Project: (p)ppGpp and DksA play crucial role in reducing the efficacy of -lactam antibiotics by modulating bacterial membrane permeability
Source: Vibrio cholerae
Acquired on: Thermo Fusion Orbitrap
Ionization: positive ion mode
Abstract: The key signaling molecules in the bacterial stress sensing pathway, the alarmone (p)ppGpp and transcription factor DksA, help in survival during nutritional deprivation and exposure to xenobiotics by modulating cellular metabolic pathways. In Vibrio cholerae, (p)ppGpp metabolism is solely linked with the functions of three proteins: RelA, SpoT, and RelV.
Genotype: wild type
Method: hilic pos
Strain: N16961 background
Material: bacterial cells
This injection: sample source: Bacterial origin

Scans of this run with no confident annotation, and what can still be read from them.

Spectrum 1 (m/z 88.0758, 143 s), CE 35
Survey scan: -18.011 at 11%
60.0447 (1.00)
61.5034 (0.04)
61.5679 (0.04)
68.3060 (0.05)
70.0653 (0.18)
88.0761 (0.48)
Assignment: Composition C4H10NO+; not identified further. Possibly formed in the source.
Peaks: 88.0761 = precursor; 70.0653 = C4H8N+ (loss of H2O); 60.0447 = C2H6NO+ (loss of C2H4)

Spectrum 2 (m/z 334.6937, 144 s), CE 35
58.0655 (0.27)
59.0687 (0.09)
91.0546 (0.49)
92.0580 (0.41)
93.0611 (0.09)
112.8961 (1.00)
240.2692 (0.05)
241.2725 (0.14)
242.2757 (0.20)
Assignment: Likely inorganic or metal-containing ion. A better scan would help confirm this. The spectrum may be mixed.

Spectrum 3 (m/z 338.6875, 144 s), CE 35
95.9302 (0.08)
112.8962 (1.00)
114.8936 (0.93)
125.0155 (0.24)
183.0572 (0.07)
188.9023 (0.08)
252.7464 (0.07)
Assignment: Likely inorganic or metal-containing ion. A better scan would help confirm this.

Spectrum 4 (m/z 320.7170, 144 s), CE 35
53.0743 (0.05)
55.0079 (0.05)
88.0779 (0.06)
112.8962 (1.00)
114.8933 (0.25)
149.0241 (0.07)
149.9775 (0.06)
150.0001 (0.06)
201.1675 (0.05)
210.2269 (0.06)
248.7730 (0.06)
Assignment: Likely inorganic or metal-containing ion. A better scan would help confirm this.

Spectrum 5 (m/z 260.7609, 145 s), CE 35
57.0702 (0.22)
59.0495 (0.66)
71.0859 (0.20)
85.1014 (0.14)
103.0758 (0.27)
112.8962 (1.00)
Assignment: Fragments with one fitting formula: 59.0495 C3H7O+, 57.0702 C4H9+. No formula scored well. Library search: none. The spectrum may be mixed.

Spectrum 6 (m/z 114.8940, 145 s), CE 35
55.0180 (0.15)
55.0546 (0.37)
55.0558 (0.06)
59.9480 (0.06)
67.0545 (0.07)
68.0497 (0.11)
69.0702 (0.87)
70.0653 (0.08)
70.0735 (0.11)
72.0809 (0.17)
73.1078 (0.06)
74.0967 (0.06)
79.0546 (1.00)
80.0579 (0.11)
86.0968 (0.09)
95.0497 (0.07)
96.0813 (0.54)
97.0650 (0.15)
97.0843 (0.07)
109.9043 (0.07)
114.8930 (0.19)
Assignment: No formula scored well. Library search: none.

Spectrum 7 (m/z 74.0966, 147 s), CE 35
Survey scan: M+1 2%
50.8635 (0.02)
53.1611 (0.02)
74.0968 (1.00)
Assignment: Composition C4H12N+; not identified further. Possibly formed in the source.

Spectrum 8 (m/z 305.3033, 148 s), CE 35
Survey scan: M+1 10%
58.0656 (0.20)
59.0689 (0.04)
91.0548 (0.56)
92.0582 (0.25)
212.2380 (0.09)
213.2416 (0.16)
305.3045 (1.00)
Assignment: [M]+ of C21H38N: Benzododecinium, CCCCCCCCCCCC[N+](C)(C)Cc1ccccc1, or an isomer much like it. What was isolated is the M+1 isotope of that ion.

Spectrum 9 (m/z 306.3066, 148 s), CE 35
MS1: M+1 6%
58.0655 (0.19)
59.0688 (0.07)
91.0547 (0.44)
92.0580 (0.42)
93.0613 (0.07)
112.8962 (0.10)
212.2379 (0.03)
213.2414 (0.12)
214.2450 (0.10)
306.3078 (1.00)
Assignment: Ion formula probably C21H38N+. What was isolated is the M+2 isotope of that ion.

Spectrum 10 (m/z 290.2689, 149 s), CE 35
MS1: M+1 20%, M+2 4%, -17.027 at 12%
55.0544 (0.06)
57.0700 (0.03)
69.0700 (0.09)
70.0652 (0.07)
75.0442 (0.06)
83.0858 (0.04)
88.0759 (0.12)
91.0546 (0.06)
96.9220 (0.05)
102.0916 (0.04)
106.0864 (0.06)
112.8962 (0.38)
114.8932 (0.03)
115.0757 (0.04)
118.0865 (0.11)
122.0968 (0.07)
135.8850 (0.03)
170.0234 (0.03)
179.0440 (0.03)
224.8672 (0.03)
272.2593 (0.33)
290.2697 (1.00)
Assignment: Likely formula C16H35NO3 ([M+H]+, ion C16H36NO3+).
Peaks: 290.2697 = precursor; 272.2593 = C16H34NO2+ (loss of H2O); 122.0968 = C8H12N+; 118.0865 = C5H12NO2+; 115.0757 = C6H11O2+; 106.0864 = C4H12NO2+; 102.0916 = C5H12NO+; 91.0546 = C7H7+; 88.0759 = C4H10NO+; 83.0858 = C6H11+; 75.0442 = C3H7O2+; 70.0652 = C4H8N+; 69.0700 = C5H9+; 57.0700 = C4H9+; 55.0544 = C4H7+
Ranked candidates for C16H35NO3 [M+H]+: 1-[bis(2-hydroxyethyl)amino]dodecan-2-ol, CCCCCCCCCCC(O)CN(CCO)CCO: 0.41; not listed: 0.59

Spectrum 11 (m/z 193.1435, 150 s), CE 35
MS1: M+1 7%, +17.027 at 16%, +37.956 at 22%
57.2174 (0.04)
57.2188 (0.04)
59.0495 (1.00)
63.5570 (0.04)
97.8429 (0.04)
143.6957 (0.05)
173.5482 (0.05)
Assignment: Composition C9H21O4+; not identified further.
Peaks: 59.0495 = C3H7O+

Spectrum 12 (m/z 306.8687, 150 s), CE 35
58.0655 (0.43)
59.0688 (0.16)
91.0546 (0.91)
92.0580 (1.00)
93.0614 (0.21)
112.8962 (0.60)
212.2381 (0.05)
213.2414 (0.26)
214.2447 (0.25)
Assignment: Fragments with one fitting formula: 91.0546 C7H7+, 58.0655 C3H8N+. No formula scored well. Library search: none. The spectrum may be mixed.

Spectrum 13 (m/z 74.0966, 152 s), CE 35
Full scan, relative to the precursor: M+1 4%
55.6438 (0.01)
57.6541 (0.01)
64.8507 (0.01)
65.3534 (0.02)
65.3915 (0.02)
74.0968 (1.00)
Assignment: Ion formula probably C4H12N+. Possibly formed in the source.

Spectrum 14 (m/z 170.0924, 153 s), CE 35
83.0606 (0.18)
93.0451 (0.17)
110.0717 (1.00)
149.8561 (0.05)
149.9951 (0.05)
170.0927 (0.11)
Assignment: Tentatively Histidine methyl ester, COC(=O)C(N)Cc1c[nH]cn1 (C7H11N3O2, [M+H]+). Class: Carboxylic acids and derivatives.
Peaks: 170.0927 = precursor; 110.0717 = C5H8N3+ (loss of C2H4O2); 93.0451 = C5H5N2+ (loss of C2H7NO2); 83.0606 = C4H7N2+ (loss of C3H5NO2)
Ranked candidates for C7H11N3O2 [M+H]+: Histidine methyl ester, COC(=O)C(N)Cc1c[nH]cn1: 0.56; not listed: 0.44

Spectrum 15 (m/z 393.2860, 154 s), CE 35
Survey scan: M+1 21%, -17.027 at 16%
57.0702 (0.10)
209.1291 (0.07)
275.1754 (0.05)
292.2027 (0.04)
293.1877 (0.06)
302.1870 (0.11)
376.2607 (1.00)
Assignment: Tentatively CC(C)(C)C(=O)Nc1cc(NC(=O)C(C)(C)C)cc(NC(=O)C(C)(C)C)c1 (C21H33N3O3, [M+NH4]+).
Peaks: 376.2607 = C21H34N3O3+ (loss of NH3); 293.1877 = C16H25N2O3+; 292.2027 = C16H26N3O2+; 209.1291 = C11H17N2O2+; 57.0702 = C4H9+
Ranked candidates for C21H33N3O3 [M+NH4]+: CC(C)(C)C(=O)Nc1cc(NC(=O)C(C)(C)C)cc(NC(=O)C(C)(C)C)c1: 0.65; N-[3,5-bis(2-methylbutanoylamino)phenyl]-2-methylbutanamide, CCC(C)C(=O)Nc1cc(NC(=O)C(C)CC)cc(NC(=O)C(C)CC)c1: 0.05; not listed: 0.30

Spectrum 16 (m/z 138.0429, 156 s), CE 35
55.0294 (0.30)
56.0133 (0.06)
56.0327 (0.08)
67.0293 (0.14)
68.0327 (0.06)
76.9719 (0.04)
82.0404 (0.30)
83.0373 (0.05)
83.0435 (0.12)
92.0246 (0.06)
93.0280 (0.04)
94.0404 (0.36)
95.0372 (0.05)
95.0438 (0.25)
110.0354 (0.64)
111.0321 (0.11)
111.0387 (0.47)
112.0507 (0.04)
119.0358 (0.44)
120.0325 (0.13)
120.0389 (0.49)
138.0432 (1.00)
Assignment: Fragments with one fitting formula: 110.0354 C4H4N3O+, 94.0404 C4H4N3+, 92.0246 C4H2N3+, 82.0404 C3H4N3+, 67.0293 C3H3N2+, 55.0294 C2H3N2+. No formula scored well. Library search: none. The spectrum may be mixed.

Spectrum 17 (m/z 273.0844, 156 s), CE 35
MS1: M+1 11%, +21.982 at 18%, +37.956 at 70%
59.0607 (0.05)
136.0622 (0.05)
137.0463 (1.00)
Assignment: Ion formula probably C10H9N8O2+.
Peaks: 137.0463 = C5H5N4O+; 136.0622 = C5H6N5+

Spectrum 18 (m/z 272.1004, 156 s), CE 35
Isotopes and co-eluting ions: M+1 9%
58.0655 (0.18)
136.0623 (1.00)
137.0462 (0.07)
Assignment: Fragments with one fitting formula: 137.0462 C5H5N4O+, 136.0623 C5H6N5+, 58.0655 C3H8N+. Formula candidates: C10H18N5S2+ 0.32. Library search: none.

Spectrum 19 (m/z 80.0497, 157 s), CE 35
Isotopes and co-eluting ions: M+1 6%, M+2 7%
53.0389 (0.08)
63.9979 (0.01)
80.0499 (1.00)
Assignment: Composition C5H6N+; not identified further. Possibly formed in the source.
Peaks: 80.0499 = precursor; 53.0389 = C4H5+ (loss of HCN)

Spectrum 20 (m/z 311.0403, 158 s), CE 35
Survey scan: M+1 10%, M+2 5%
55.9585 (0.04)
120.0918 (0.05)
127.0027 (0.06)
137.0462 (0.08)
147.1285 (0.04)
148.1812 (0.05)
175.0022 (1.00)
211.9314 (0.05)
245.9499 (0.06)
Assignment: Ion formula probably C10H8KN8O2+. This ion alone may not settle the call.
Peaks: 175.0022 = C5H4KN4O+; 137.0462 = C5H5N4O+

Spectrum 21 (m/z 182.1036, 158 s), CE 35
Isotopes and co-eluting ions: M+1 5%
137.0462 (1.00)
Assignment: Ion formula probably C7H12N5O+.
Peaks: 137.0462 = C5H5N4O+ (loss of C2H7N)

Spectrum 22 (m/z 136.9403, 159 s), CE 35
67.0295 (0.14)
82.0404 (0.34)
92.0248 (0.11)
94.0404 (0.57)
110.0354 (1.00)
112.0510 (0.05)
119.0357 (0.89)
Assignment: No formula scored well. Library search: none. The spectrum may be mixed.
